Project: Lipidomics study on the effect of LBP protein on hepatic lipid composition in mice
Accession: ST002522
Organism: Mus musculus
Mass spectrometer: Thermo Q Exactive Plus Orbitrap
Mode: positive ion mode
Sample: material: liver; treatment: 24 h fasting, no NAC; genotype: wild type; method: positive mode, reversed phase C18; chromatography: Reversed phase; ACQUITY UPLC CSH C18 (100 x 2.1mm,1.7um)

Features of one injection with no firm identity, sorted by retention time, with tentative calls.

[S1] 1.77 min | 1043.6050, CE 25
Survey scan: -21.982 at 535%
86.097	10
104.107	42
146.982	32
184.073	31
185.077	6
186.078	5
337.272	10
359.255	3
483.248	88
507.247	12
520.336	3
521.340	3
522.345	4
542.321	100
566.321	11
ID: By mass alone: 104.107 C5H14NO+, 86.097 C5H12N+. Often a marker: 104.107 (choline); isomers are possible.

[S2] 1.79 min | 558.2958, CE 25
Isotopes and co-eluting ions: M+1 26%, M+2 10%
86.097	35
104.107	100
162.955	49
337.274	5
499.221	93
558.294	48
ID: Likely the lipid LPC 18:2 (C26H50NO7P, [M+K]+). A better scan would help confirm this.
Annotated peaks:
86.097 C5H12N+
104.107 C5H14NO+
162.955 C2H5KO4P+
337.274 C21H37O3+
499.221 C23H41KO7P+ (loss of C3H9N)
558.294 C26H50KNO7P+ (precursor)

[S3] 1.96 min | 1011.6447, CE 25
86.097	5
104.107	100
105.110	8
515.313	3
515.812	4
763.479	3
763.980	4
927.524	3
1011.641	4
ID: By mass alone: 104.107 C5H14NO+, 86.097 C5H12N+. Often a marker: 104.107 (choline); isomers are possible.

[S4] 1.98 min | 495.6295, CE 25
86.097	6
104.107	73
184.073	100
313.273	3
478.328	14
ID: By mass alone: 104.107 C5H14NO+, 86.097 C5H12N+. Often a marker: 104.107 (choline); isomers are possible.

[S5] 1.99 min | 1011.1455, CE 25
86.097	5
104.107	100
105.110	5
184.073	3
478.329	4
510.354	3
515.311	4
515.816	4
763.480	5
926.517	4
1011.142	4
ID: By mass alone: 104.107 C5H14NO+, 86.097 C5H12N+. Often a marker: 104.107 (choline); isomers are possible.

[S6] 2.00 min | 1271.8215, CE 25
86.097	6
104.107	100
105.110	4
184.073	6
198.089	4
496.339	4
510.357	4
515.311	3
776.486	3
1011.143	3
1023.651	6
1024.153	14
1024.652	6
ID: By mass alone: 104.107 C5H14NO+, 86.097 C5H12N+. Often a marker: 104.107 (choline); isomers are possible.

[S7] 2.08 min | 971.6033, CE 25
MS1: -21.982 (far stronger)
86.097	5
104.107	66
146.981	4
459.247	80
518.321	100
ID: By mass alone: 104.107 C5H14NO+, 86.097 C5H12N+. Often a marker: 104.107 (choline); isomers are possible.

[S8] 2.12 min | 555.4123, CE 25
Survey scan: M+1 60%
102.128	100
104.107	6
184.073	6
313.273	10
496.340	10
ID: Candidate ion formulas, none certain: C27H60N2O7P+, score 0.38. Mass differences fit C3H9N to 496.340. By mass alone: 104.107 C5H14NO+, 102.128 C6H16N+.

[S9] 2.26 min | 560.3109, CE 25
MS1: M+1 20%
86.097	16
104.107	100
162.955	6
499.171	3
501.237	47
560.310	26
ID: Likely the lipid LPC 18:1 (C26H52NO7P, [M+K]+).
Annotated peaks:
86.097 C5H12N+
104.107 C5H14NO+
162.955 C2H5KO4P+
501.237 C23H43KO7P+ (loss of C3H9N)
560.310 C26H52KNO7P+ (precursor)

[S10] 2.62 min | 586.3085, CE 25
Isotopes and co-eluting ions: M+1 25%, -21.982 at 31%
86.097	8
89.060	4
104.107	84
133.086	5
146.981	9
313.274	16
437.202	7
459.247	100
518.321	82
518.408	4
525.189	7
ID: By mass alone: 104.107 C5H14NO+, 86.097 C5H12N+. Often a marker: 104.107 (choline); isomers are possible.

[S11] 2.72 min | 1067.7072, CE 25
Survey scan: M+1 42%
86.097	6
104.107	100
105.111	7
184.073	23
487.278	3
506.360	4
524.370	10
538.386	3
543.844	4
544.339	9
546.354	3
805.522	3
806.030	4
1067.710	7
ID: By mass alone: 104.107 C5H14NO+, 86.097 C5H12N+. Often a marker: 104.107 (choline); isomers are possible.

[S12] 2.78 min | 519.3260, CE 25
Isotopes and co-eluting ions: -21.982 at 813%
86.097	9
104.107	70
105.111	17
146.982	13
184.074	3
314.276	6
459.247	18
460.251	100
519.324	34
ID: By mass alone: 104.107 C5H14NO+, 86.097 C5H12N+. Often a marker: 104.107 (choline); isomers are possible.

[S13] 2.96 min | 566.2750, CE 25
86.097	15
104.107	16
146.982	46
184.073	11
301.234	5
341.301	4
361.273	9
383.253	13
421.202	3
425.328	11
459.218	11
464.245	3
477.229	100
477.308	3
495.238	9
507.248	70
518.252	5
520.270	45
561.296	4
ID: Mass differences fit CH2O2 to 520.270. By mass alone: 104.107 C5H14NO+, 86.097 C5H12N+. Often a marker: 104.107 (choline); isomers are possible.

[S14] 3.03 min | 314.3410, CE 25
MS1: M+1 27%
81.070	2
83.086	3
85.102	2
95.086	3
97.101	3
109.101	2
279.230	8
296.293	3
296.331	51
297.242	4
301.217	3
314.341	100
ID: Likely the lipid SPB 20:0;O (C20H43NO, [M+H]+).
Annotated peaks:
83.086 C6H11+
85.102 C6H13+
95.086 C7H11+
97.101 C7H13+
109.101 C8H13+
296.331 C20H42N+ (loss of H2O)
314.341 C20H44NO+ (precursor)

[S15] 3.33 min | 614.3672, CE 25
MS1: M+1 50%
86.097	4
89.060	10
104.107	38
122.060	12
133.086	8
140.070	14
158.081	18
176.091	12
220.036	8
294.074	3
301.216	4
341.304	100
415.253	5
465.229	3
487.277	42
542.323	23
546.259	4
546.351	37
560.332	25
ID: By mass alone: 104.107 C5H14NO+, 89.060 C4H9O2+. Often a marker: 104.107 (choline); isomers are possible.

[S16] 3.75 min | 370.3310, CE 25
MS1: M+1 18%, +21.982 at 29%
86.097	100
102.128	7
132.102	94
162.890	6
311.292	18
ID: Tentatively Leu-C16:0, CCCCCCCCCCCCCCCC(=O)NC(CC(C)C)C(=O)O or a related isomer (C22H43NO3, [M+H]+). Likely class: Carboxylic acids and derivatives.
Annotated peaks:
86.097 C5H12N+
102.128 C6H16N+
132.102 C6H14NO2+
Chance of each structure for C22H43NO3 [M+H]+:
Leu-C16:0, CCCCCCCCCCCCCCCC(=O)NC(CC(C)C)C(=O)O, p=0.62
N-Palmitoyl isoleucine, CCCCCCCCCCCCCCCC(=O)NC(C(=O)O)C(C)CC, p=0.04
other, p=0.34
